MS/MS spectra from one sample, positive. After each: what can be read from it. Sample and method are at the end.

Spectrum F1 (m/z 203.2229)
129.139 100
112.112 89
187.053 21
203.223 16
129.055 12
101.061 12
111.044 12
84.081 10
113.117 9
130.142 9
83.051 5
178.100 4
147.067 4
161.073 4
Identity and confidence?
[M+H]+ of C10H26N4: Spermine, NCCCNCCCCNCCCN. Much of the strong signal is not assigned to this ion. Retention time: 104 s.

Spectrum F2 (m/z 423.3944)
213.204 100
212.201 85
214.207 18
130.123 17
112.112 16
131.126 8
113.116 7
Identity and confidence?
Assigned ions: 212.201 C13H26NO+, 130.123 C7H16NO+, 112.112 C7H14N+. Composition C26H51N2O2+; not identified further. Retention time: 165 s.

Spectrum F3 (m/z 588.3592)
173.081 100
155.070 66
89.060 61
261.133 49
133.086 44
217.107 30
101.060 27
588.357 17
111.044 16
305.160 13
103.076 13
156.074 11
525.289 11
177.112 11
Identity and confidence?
Main product ions: 261.133 C12H21O6+, 217.107 C10H17O5+, 89.060 C4H9O2+. Tentatively CCOCCOCCOCCOCCOCCOCCOCCOCCOCCOC(=O)CCCCC(=O)O or a related isomer (C26H50O13, [M+NH4]+). Retention time: 181 s.

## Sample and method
Source: Homo sapiens
Mass spectrometer: Q Exactive
Study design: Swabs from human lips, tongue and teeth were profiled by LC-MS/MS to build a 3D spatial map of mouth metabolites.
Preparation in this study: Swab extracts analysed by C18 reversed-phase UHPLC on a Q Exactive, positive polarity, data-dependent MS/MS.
Material: mouth swab
Method: C18 RP-UHPLC, Q Exactive, positive mode
Title: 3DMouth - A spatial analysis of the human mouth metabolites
Tags: Human, Swab, Mouth, Teeth
MassIVE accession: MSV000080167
